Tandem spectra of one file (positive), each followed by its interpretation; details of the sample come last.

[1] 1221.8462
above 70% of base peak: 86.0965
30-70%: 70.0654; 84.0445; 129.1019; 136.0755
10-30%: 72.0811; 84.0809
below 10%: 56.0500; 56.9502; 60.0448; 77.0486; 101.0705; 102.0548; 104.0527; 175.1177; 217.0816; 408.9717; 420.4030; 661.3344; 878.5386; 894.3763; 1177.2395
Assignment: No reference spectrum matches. Formula: undetermined. Low-mass fragments fit 136.0755 C8H10NO+, 86.0965 C5H12N+, 70.0654 C4H8N+. Commonly read as 136.0755 (tyrosine immonium), 86.0965 (leucine or isoleucine immonium), 70.0654 (proline immonium), though other structures fit. Observed at 344 s.

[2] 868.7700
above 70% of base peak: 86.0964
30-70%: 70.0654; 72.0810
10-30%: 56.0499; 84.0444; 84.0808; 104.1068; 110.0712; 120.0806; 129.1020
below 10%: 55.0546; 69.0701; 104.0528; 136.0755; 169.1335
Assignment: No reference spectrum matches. Formula: undetermined. Low-mass fragments fit 86.0964 C5H12N+, 72.0810 C4H10N+, 70.0654 C4H8N+. Commonly read as 86.0964 (leucine or isoleucine immonium), 70.0654 (proline immonium), though other structures fit. Observed at 361 s.

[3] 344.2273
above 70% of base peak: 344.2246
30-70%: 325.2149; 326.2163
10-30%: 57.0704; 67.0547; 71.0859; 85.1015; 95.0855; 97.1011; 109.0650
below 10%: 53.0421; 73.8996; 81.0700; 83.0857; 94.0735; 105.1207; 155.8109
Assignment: Ion formula probably C20H32NaO3+. The selected precursor is its M+1 isotope peak. Observed at 396 s.

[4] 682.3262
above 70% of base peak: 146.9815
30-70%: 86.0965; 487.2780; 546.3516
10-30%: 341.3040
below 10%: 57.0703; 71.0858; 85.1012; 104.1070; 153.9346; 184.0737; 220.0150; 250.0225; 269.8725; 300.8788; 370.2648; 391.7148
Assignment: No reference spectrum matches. Formula: undetermined. Low-mass fragments fit 104.1070 C5H14NO+, 86.0965 C5H12N+, 71.0858 C5H11+. Observed at 404 s.

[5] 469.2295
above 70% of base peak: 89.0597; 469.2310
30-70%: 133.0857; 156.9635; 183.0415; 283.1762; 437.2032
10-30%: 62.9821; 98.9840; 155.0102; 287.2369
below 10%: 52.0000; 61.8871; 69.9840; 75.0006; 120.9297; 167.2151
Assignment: Ion formula probably C22H29N8O4+. This spectrum alone may not be enough to confirm it. Observed at 418 s.
Ranked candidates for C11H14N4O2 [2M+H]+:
Cyclo(his-pro), O=C1C(Cc2cnc[nH]2)N=C(O)C2CCCN12: 0.30
other: 0.70

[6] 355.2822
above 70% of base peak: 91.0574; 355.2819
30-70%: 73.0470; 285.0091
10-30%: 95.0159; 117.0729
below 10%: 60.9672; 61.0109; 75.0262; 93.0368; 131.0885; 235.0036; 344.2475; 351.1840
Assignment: Reads as siloxane background ion. Observed at 454 s.

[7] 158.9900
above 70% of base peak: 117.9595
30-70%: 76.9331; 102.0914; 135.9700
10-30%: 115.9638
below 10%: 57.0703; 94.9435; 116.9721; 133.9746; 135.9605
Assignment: Reads as inorganic or metal-containing ion. Observed at 581 s.

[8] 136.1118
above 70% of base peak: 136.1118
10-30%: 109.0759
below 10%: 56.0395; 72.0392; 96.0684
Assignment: Composition C9H14N+; not identified further. Observed at 607 s.

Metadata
Organism or sample type: Mus musculus
Mass spectrometer: Q Exactive
Study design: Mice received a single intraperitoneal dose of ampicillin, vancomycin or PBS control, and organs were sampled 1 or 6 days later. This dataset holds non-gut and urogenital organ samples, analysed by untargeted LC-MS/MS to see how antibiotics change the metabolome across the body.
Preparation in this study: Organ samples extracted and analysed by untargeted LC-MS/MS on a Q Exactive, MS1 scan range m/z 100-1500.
Sex: female
Dataset: ABX 3D Mouse Plates 22-28
Tags: 3DMouse
